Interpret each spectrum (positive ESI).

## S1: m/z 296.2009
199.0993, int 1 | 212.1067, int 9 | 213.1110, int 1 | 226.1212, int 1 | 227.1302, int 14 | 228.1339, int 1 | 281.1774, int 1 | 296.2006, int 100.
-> No formula scored well. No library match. Retention 231 s.

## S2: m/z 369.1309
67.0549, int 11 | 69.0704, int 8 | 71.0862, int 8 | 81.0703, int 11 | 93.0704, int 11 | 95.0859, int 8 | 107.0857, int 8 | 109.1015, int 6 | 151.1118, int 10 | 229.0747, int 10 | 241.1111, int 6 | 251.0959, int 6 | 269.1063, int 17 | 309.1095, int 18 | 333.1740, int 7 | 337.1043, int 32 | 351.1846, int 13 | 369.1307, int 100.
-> Fragments with one fitting formula: 109.1015 C8H13+, 107.0857 C8H11+, 95.0859 C7H11+, 93.0704 C7H9+, 81.0703 C6H9+, 71.0862 C5H11+, 69.0704 C5H9+, 67.0549 C5H7+. No formula scored well. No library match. Retention 235 s.

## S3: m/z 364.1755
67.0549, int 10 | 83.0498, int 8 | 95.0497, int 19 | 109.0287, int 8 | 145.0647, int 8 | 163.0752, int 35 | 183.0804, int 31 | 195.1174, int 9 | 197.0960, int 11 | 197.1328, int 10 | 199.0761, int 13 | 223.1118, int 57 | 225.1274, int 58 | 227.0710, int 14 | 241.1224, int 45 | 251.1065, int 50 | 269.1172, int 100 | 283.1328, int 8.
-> Fragments with one fitting formula: 95.0497 C6H7O+, 83.0498 C5H7O+, 67.0549 C5H7+. No formula scored well. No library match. Retention 235 s.

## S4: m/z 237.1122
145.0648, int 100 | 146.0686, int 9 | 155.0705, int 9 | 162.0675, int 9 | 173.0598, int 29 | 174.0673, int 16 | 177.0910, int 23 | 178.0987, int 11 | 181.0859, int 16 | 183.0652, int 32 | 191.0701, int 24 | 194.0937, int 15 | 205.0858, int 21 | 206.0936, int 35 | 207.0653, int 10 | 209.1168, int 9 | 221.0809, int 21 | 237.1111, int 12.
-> No formula scored well. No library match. Retention 237 s.

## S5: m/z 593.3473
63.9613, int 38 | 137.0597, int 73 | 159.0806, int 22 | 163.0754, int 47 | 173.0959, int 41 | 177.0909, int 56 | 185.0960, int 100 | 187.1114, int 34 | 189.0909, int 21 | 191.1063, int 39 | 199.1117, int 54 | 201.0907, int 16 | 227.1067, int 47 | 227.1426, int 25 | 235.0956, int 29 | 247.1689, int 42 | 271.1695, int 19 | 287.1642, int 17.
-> No formula scored well. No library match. Retention 239 s.

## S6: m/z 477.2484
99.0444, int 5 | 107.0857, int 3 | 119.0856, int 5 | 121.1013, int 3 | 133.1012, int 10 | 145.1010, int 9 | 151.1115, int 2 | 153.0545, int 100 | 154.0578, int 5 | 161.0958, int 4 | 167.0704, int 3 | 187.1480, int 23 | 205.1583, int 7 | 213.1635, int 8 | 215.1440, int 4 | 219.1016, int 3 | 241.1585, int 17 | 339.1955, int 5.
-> Fragments with one fitting formula: 145.1010 C11H13+, 133.1012 C10H13+. No formula scored well. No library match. Retention 239 s.

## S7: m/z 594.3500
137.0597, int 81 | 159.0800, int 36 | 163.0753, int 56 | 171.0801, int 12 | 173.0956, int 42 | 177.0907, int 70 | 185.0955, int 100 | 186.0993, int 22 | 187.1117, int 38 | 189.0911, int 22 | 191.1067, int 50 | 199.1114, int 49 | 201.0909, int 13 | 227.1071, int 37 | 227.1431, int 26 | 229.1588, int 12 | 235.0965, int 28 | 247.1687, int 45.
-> No formula scored well. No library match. Retention 240 s.

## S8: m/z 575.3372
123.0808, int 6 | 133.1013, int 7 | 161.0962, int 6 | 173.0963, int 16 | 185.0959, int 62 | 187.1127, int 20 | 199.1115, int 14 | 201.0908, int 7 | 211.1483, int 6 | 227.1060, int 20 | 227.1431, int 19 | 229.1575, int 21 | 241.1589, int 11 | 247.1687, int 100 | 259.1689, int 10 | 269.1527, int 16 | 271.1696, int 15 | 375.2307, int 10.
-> Fragments with one fitting formula: 133.1013 C10H13+. No formula scored well. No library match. Retention 240 s.

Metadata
Sample origin: Euphorbiaceae
MS platform: Q-Exactive Plus
Preparation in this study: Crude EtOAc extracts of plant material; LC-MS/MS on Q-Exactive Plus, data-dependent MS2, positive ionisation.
Run details: setting: New Caledonia; method: Q-Exactive Plus, ddMS2, positive mode; extract: ethyl acetate; material: plant crude extract
Project: New Caledonian Euphorbiaceae part2
MassIVE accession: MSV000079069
